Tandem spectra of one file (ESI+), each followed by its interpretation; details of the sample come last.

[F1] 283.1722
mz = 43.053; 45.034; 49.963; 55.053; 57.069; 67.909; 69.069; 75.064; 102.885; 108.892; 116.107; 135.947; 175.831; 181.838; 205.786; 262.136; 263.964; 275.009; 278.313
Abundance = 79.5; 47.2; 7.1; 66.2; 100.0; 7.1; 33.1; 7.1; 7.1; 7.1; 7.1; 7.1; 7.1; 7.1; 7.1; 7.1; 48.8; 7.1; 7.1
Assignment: Tentative formulas, best first: C12H27O7+ (49% of fragment height); C16H27O2S+ (52% of fragment height). If right, neutral C12H26O7, [M+H]+. Under C12H27O7+: peaks explained: 69.069 C5H9+, 57.069 C4H9+, 55.053 C4H7+, 45.034 C2H5O+, 43.053 C3H7+. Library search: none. Eluted at 1762 s. Energy setting: 20.

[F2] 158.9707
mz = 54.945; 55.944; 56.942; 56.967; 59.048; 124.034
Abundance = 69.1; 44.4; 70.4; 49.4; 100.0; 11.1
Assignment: Likely inorganic or metal-containing ion. A better scan would help confirm this. Confidence 0.78. Eluted at 1762 s. Energy setting: 20.

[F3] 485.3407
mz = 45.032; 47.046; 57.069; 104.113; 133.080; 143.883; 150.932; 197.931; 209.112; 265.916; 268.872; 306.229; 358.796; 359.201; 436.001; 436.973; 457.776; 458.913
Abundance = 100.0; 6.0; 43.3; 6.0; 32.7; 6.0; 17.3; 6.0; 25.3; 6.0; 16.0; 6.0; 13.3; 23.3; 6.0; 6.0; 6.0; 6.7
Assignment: Small ions: 57.069 C4H9+, 45.032 C2H5O+. Formula: undetermined. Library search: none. Eluted at 1763 s. Energy setting: 20.

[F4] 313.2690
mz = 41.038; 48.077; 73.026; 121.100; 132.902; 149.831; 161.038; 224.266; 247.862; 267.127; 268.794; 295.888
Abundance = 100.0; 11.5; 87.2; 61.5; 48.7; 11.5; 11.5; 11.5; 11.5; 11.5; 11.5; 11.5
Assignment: Small ions: 41.038 C3H5+. Formula: undetermined. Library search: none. Eluted at 1763 s. Energy setting: 20.

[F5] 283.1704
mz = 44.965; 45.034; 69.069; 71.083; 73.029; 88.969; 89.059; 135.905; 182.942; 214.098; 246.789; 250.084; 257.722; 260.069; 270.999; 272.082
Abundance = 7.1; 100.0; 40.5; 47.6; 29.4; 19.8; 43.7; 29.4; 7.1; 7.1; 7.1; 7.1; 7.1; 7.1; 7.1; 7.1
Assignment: Tentative formulas, best first: C16H27O2S+ (57% of fragment height); C19H23O2+ (55% of fragment height). If right, neutral C16H26O2S, [M+H]+. Under C16H27O2S+: main product ions: 88.969 C2HO2S+, 73.029 C3H5O2+, 71.083 C5H11+, 69.069 C5H9+, 45.034 C2H5O+. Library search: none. The spectrum may be mixed. Eluted at 1763 s. Energy setting: 20.

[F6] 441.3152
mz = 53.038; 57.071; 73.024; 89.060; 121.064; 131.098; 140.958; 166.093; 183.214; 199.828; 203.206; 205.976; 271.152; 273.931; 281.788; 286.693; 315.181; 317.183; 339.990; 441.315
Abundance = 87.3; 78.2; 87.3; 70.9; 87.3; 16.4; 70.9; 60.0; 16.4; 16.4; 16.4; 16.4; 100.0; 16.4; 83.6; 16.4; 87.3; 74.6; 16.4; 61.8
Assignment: Small ions: 89.060 C4H9O2+, 57.071 C4H9+. Commonly read as 89.060 (polyethylene glycol unit), though other structures fit. Formula: undetermined. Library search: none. Eluted at 1763 s. Energy setting: 20.

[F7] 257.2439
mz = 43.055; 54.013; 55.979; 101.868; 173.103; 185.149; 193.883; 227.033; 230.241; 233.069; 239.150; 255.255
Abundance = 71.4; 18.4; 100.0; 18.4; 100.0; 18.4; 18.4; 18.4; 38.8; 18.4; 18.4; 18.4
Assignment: The ion is C16H33O2+. A better scan would help confirm this. Some main peaks are unassigned, so the spectrum may be mixed. Eluted at 1763 s. Energy setting: 20.

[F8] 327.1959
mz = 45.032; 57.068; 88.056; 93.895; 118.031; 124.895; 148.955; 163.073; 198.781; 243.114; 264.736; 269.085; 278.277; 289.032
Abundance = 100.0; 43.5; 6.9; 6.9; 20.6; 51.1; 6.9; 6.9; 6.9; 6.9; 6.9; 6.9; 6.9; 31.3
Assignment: Small ions: 57.068 C4H9+, 45.032 C2H5O+. Formula: undetermined. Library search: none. Eluted at 1763 s. Energy setting: 20.

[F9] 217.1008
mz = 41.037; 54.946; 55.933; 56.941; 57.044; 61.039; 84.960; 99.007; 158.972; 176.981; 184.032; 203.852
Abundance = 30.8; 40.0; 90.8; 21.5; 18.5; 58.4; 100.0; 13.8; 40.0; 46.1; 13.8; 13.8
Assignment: Likely inorganic or metal-containing ion. A better scan would help confirm this. Confidence 0.78. Eluted at 1763 s. Energy setting: 20.

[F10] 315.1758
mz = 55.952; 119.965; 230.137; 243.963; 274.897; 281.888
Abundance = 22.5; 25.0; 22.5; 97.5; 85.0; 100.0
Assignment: Tentative composition C14H28NaO6+. Some main peaks are unassigned, so the spectrum may be mixed. Eluted at 1764 s. Energy setting: 20.

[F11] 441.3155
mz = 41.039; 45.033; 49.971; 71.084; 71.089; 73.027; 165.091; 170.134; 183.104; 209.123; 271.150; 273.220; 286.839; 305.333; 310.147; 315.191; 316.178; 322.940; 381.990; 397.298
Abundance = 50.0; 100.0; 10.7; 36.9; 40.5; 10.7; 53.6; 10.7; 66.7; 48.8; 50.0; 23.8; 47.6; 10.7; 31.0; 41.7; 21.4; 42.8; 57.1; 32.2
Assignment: Small ions: 73.027 C3H5O2+, 71.084 C5H11+, 45.033 C2H5O+, 41.039 C3H5+. Formula: undetermined. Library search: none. Eluted at 1764 s. Energy setting: 20.

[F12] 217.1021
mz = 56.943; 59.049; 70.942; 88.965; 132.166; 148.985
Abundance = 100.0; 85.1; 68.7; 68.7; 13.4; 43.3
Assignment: Likely inorganic or metal-containing ion. A better scan would help confirm this. Confidence 0.78. Eluted at 1764 s. Energy setting: 20.

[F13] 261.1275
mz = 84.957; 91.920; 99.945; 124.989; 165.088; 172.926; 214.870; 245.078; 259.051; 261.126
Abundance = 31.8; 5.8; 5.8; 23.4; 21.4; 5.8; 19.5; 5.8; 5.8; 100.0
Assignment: Tentative composition C10H22NaO6+. This ion alone may not settle the call. Eluted at 1764 s. Energy setting: 20.

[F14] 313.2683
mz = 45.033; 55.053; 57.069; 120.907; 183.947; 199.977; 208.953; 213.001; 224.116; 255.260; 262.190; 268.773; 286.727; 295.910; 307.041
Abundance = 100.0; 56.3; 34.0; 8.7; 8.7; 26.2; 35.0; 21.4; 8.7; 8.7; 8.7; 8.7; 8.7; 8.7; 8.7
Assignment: Small ions: 57.069 C4H9+, 55.053 C4H7+, 45.033 C2H5O+. Formula: undetermined. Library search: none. Eluted at 1764 s. Energy setting: 20.

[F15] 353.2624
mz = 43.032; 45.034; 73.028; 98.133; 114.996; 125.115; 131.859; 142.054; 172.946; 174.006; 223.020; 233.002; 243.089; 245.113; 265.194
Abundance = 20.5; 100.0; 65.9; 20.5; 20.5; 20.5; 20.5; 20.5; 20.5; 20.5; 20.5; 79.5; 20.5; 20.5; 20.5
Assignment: Tentative composition C21H37O4+. This ion alone may not settle the call. Some main peaks are unassigned, so the spectrum may be mixed. Eluted at 1764 s. Energy setting: 20.

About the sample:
Sample origin: Homo sapiens
MS platform: Bruker TIMS tof MS
Study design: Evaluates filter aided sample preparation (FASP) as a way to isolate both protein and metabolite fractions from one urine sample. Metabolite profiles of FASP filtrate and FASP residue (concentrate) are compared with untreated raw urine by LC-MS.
Sample: material: urine; extract: untreated raw urine; factor: Metabolite peak Area; chromatography: Reversed phase; Bruker Intensity Solo 1.8 C18-2 (2.1 × 100 mm 1.8 μm 90 Å); sample source: Urine
Title: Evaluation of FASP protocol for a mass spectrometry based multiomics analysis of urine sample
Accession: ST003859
